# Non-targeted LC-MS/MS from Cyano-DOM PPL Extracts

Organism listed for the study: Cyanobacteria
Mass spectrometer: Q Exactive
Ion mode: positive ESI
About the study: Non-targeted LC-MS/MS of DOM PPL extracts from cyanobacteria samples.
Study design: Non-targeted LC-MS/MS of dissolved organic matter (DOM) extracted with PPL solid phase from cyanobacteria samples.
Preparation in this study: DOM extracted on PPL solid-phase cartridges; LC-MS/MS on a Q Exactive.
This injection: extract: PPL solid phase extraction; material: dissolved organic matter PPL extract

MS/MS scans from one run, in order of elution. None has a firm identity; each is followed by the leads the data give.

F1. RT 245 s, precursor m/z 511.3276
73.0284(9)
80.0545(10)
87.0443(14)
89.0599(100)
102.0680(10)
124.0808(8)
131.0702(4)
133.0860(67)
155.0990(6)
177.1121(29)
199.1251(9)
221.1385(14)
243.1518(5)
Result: Small ions: 89.0599 C4H9O2+, 87.0443 C4H7O2+, 73.0284 C3H5O2+. Commonly read as 89.0599 (polyethylene glycol unit), though other structures fit.

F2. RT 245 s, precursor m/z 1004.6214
87.0442(27) = C4H7O2+
89.0599(100) = C4H9O2+ from *CCOCCO
131.0703(7) = C6H11O3+
133.0858(58) = C6H13O3+ from *CCOCCOCCO
175.0968(5) = C8H15O4+
177.1121(21) = C8H17O4+ from *CCOCCOCCOCCO
221.1389(4) = C10H21O5+ from *CCOCCOCCOCCOCCO
1004.6170(4) = C44H94NO23+ precursor
Result: Likely OCCOCCOCCOCCOCCOCCOCCOCCOCCOCCOCCOCCOCCOCCOCCOCCOCCOCCOCCOCCOCCOCCO (C44H90O23, [M+NH4]+).
Possible structures for C44H90O23 [M+NH4]+ (probability): OCCOCCOCCOCCOCCOCCOCCOCCOCCOCCOCCOCCOCCOCCOCCOCCOCCOCCOCCOCCOCCOCCO, p=0.75 | other, p=0.25

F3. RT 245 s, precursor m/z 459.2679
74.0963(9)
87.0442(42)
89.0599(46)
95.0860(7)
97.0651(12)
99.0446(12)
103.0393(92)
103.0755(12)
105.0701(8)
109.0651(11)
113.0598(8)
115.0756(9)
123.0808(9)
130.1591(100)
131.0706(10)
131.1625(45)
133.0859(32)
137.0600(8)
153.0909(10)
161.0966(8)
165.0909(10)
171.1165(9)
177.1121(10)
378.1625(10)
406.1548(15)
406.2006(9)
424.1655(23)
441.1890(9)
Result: Small ions: 171.1165 C13H15+, 130.1591 C8H20N+, 105.0701 C8H9+, 103.0393 C4H7O3+, 99.0446 C5H7O2+, 95.0860 C7H11+, 89.0599 C4H9O2+, 87.0442 C4H7O2+, 74.0963 C4H12N+. Commonly read as 89.0599 (polyethylene glycol unit), though other structures fit.

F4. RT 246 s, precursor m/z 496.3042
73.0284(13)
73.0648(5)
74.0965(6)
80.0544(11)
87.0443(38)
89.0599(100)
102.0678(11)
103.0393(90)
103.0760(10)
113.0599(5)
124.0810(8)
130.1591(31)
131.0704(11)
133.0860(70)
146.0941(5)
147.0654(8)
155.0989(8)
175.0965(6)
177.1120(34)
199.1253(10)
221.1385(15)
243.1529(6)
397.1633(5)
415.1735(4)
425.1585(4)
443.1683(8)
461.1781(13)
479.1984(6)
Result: Candidate ion formulas, none certain: C23H47NO8P+ (80% of fragment height). Small ions: 130.1591 C8H20N+, 103.0760 C5H11O2+, 103.0393 C4H7O3+, 89.0599 C4H9O2+, 87.0443 C4H7O2+, 74.0965 C4H12N+, 73.0284 C3H5O2+. Commonly read as 89.0599 (polyethylene glycol unit), though other structures fit.

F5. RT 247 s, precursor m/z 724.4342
59.0493(6) = C3H7O+
73.0284(100) = C3H5O2+
87.0444(22) = C4H7O2+
89.0599(89) = C4H9O2+
103.0393(8) = C4H7O3+
110.1422(4)
117.0546(20) = C5H9O3+
131.0701(7) = C6H11O3+
133.0860(57) = C6H13O3+
161.0809(8) = C7H13O4+
177.1118(15) = C8H17O4+
205.1074(8) = C9H17O5+
325.6868(4)
386.0156(5)
514.0529(4)
521.2711(4)
641.9901(4)
724.4379(5) = C31H66NO17+ precursor
Result: C31H66NO17+; most likely C31H62O17 as [M+NH4]+. No structure assigned.
Possible structures for C31H62O17 [M+NH4]+ (probability): O=C(O)CCOCCOCCOCCOCCOCCOCCOCCOCCOCCOCCOCCOCCOCCOCCO, p=0.15 | O=COCCOCCOCCOCCOCCOCCOCCOCCOCCOCCOCCOCCOCCOCCOCCO (in silico), p=0.10 | COC(=O)COCCOCCOCCOCCOCCOCCOCCOCCOCCOCCOCCOCCOCCOCCO, p=0.08 | other, p=0.67

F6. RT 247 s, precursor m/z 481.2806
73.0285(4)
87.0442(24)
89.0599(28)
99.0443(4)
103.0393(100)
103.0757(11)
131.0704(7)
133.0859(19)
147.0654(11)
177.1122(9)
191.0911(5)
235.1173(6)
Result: Candidate ion formulas, none certain: C26H41O8+ (97% of fragment height). Small ions: 103.0393 C4H7O3+, 89.0599 C4H9O2+, 87.0442 C4H7O2+. Commonly read as 89.0599 (polyethylene glycol unit), though other structures fit.

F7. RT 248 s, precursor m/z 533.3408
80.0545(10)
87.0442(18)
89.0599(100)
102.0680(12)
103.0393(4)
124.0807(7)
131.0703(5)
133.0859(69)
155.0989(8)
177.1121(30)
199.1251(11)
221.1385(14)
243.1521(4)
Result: Small ions: 89.0599 C4H9O2+, 87.0442 C4H7O2+. Commonly read as 89.0599 (polyethylene glycol unit), though other structures fit.

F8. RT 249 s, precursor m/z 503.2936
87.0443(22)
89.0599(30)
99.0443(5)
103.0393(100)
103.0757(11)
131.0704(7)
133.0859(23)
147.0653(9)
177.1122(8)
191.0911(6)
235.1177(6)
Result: Small ions: 103.0393 C4H7O3+, 89.0599 C4H9O2+, 87.0443 C4H7O2+. Commonly read as 89.0599 (polyethylene glycol unit), though other structures fit.
